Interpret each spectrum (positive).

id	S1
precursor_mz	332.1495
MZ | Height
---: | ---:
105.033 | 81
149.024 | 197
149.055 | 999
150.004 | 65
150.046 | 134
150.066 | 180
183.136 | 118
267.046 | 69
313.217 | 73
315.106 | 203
The ion is C18H22NO5+. Some main peaks are unassigned, so the spectrum may be mixed. It comes off at 189 s.

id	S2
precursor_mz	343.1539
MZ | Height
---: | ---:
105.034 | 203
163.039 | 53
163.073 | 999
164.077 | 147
Tentatively Di(propylene glycol) dibenzoate, CC(COCC(C)OC(=O)c1ccccc1)OC(=O)c1ccccc1 (C20H22O5, [M+H]+). Likely class: Benzene and substituted derivatives. It comes off at 190 s.
Possible structures for C20H22O5 [M+H]+ (probability): Di(propylene glycol) dibenzoate, CC(COCC(C)OC(=O)c1ccccc1)OC(=O)c1ccccc1 (0.60) | 2-(2-benzoyloxypropoxy)propyl benzoate, CC(COC(=O)c1ccccc1)OCC(C)OC(=O)c1ccccc1 (0.11) | 3-(3-benzoyloxypropoxy)propyl benzoate, O=C(OCCCOCCCOC(=O)c1ccccc1)c1ccccc1 (0.10) | 2-(1-benzoyloxypropan-2-yloxy)propyl benzoate, CC(COC(=O)c1ccccc1)OC(C)COC(=O)c1ccccc1 (0.09) | none of these (0.10)
Annotated peaks: 105.034 C7H5O+ | 163.039 C9H7O3+ | 163.073 C10H11O2+

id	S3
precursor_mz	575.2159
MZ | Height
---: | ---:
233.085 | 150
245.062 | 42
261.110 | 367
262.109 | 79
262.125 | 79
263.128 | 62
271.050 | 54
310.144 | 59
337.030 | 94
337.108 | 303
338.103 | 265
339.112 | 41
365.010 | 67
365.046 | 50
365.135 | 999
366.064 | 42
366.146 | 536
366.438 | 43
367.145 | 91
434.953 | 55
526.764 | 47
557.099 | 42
Ion formula probably C31H36NaO9+. A better scan would help confirm this. It comes off at 191 s.

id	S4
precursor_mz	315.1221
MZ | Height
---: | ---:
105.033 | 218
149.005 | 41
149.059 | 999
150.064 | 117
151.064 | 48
[M+H]+ of C18H18O5, probably Diethylene glycol dibenzoate, O=C(OCCOCCOC(=O)c1ccccc1)c1ccccc1. Likely class: Benzene and substituted derivatives. A better scan would help confirm this. It comes off at 218 s.
Possible structures for C18H18O5 [M+H]+ (probability): Diethylene glycol dibenzoate, O=C(OCCOCCOC(=O)c1ccccc1)c1ccccc1 (0.84) | none of these (0.16)
Annotated peaks: 105.033 C7H5O+ benzoyl | 149.059 C9H9O2+ (piece *CCOC(=O)c1ccccc1)

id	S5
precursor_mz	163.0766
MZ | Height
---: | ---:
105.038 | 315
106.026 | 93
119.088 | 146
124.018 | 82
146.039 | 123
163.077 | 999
The ion is C10H11O2+. A better scan would help confirm this. It comes off at 220 s.

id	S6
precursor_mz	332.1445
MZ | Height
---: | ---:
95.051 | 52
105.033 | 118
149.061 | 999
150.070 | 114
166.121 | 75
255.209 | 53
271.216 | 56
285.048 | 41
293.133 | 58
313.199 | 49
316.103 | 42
The ion is C18H22NO5+. A better scan would help confirm this. It comes off at 220 s.
Possible structures for C18H18O5 [M+NH4]+ (probability): Diethylene glycol dibenzoate, O=C(OCCOCCOC(=O)c1ccccc1)c1ccccc1 (0.30) | none of these (0.70)
Annotated peaks: 105.033 C7H5O+ | 149.061 C9H9O2+ | 166.121 C10H16NO+

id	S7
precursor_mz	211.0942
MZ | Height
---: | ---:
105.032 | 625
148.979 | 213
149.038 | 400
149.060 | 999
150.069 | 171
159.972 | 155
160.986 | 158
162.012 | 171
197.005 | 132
Tentatively 2-(2-Hydroxyethoxy)ethyl benzoate, O=C(OCCOCCO)c1ccccc1 (C11H14O4, [M+H]+). It comes off at 224 s.
Possible structures for C11H14O4 [M+H]+ (probability): 2-(2-Hydroxyethoxy)ethyl benzoate, O=C(OCCOCCO)c1ccccc1 (0.55) | 2-(methoxymethoxy)ethyl benzoate, COCOCCOC(=O)c1ccccc1 (0.06) | none of these (0.39)
Annotated peaks: 105.032 C7H5O+ | 149.060 C9H9O2+ (C2H6O2 lost)

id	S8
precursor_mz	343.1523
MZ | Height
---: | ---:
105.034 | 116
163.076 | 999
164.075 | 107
Likely Di(propylene glycol) dibenzoate, CC(COCC(C)OC(=O)c1ccccc1)OC(=O)c1ccccc1 or a close isomer (C20H22O5, [M+H]+). A better scan would help confirm this. It comes off at 225 s.
Possible structures for C20H22O5 [M+H]+ (probability): Di(propylene glycol) dibenzoate, CC(COCC(C)OC(=O)c1ccccc1)OC(=O)c1ccccc1 (0.47) | 2-(2-benzoyloxypropoxy)propyl benzoate, CC(COC(=O)c1ccccc1)OCC(C)OC(=O)c1ccccc1 (0.05) | none of these (0.48)
Annotated peaks: 105.034 C7H5O+ | 163.076 C10H11O2+

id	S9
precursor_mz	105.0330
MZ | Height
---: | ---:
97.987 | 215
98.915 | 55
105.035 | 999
Ion formula probably C7H5O+. May be an in-source fragment. It comes off at 227 s.

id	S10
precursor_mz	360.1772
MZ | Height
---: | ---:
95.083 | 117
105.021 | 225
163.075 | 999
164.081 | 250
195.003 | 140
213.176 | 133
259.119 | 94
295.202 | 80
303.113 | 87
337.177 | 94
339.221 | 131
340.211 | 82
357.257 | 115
The ion is C20H26NO5+. Likely class: Benzene and substituted derivatives. A better scan would help confirm this. It comes off at 228 s.
Annotated peaks: 163.075 C10H11O2+

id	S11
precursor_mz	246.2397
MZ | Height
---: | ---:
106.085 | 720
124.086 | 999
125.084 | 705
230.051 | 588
Ion formula probably C14H32NO2+. A better scan would help confirm this. It comes off at 242 s.

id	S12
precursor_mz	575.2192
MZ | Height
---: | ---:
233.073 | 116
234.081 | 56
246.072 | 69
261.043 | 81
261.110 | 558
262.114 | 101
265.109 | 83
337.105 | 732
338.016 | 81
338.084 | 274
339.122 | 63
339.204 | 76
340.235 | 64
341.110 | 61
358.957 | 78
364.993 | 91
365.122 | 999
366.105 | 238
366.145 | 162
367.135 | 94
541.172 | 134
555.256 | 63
Likely formula C31H36O9 ([M+Na]+, ion C31H36NaO9+). A better scan would help confirm this. It comes off at 245 s.
Annotated peaks: 265.109 C14H17O5+

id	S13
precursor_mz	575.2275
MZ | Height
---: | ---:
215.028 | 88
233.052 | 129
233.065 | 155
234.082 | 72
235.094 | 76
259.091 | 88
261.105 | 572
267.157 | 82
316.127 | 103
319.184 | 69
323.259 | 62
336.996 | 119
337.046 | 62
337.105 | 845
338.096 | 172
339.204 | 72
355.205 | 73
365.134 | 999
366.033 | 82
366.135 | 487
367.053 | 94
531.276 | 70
Likely formula C31H36O9 ([M+Na]+, ion C31H36NaO9+). A better scan would help confirm this. It comes off at 249 s.
Annotated peaks: 319.184 C17H28NaO4+ | 365.134 C20H22NaO5+

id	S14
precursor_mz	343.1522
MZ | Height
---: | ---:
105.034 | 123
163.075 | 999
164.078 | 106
Tentatively Di(propylene glycol) dibenzoate, CC(COCC(C)OC(=O)c1ccccc1)OC(=O)c1ccccc1 (C20H22O5, [M+H]+). Likely class: Benzene and substituted derivatives. It comes off at 255 s.
Possible structures for C20H22O5 [M+H]+ (probability): Di(propylene glycol) dibenzoate, CC(COCC(C)OC(=O)c1ccccc1)OC(=O)c1ccccc1 (0.60) | 2-(2-benzoyloxypropoxy)propyl benzoate, CC(COC(=O)c1ccccc1)OCC(C)OC(=O)c1ccccc1 (0.11) | 3-(3-benzoyloxypropoxy)propyl benzoate, O=C(OCCCOCCCOC(=O)c1ccccc1)c1ccccc1 (0.10) | 2-(1-benzoyloxypropan-2-yloxy)propyl benzoate, CC(COC(=O)c1ccccc1)OC(C)COC(=O)c1ccccc1 (0.09) | none of these (0.10)
Annotated peaks: 105.034 C7H5O+ | 163.075 C10H11O2+

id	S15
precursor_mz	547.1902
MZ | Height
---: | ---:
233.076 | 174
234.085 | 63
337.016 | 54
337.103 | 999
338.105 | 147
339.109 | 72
Tentative formulas, best first: C26H31N2O11+, score 0.11. It comes off at 261 s.

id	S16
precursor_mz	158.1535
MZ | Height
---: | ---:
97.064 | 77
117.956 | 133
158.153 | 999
Ion formula probably C9H20NO+. A better scan would help confirm this. It comes off at 261 s.

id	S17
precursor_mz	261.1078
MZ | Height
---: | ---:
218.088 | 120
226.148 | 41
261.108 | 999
Ion formula probably C13H18NaO4+. This ion alone may not settle the call. It comes off at 285 s.

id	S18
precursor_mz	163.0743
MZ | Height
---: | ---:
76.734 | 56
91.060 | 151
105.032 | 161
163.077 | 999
The ion is C10H11O2+. A better scan would help confirm this. It comes off at 289 s.

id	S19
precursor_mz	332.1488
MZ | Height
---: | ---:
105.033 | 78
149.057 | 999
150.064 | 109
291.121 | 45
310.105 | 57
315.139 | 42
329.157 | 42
Ion formula probably C18H22NO5+. A better scan would help confirm this. Some main peaks are unassigned, so the spectrum may be mixed. It comes off at 290 s.

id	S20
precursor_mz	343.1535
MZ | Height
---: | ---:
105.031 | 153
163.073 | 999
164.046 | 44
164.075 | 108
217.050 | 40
The ion is C20H23O5+. A better scan would help confirm this. Some main peaks are unassigned, so the spectrum may be mixed. It comes off at 290 s.

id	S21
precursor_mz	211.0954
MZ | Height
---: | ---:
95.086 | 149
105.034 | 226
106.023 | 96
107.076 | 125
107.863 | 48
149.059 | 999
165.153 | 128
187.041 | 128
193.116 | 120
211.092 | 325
[M+H]+ of C11H14O4, probably 2-(2-Hydroxyethoxy)ethyl benzoate, O=C(OCCOCCO)c1ccccc1. It comes off at 290 s.
Possible structures for C11H14O4 [M+H]+ (probability): 2-(2-Hydroxyethoxy)ethyl benzoate, O=C(OCCOCCO)c1ccccc1 (0.70) | none of these (0.30)
Annotated peaks: 95.086 C7H11+ | 105.034 C7H5O+ benzoyl | 149.059 C9H9O2+ (piece *CCOC(=O)c1ccccc1)

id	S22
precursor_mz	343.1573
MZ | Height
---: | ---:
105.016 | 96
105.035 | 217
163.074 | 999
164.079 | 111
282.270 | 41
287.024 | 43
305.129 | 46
Tentatively Di(propylene glycol) dibenzoate, CC(COCC(C)OC(=O)c1ccccc1)OC(=O)c1ccccc1 (C20H22O5, [M+H]+). Likely class: Benzene and substituted derivatives. A better scan would help confirm this. It comes off at 291 s.
Possible structures for C20H22O5 [M+H]+ (probability): Di(propylene glycol) dibenzoate, CC(COCC(C)OC(=O)c1ccccc1)OC(=O)c1ccccc1 (0.55) | 2-(2-benzoyloxypropoxy)propyl benzoate, CC(COC(=O)c1ccccc1)OCC(C)OC(=O)c1ccccc1 (0.09) | 3-(3-benzoyloxypropoxy)propyl benzoate, O=C(OCCCOCCCOC(=O)c1ccccc1)c1ccccc1 (0.08) | 2-(1-benzoyloxypropan-2-yloxy)propyl benzoate, CC(COC(=O)c1ccccc1)OC(C)COC(=O)c1ccccc1 (0.07) | none of these (0.21)
Annotated peaks: 105.016 C3H5O4+ | 105.035 C7H5O+ | 163.074 C10H11O2+

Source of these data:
Instrument: maXis
Sample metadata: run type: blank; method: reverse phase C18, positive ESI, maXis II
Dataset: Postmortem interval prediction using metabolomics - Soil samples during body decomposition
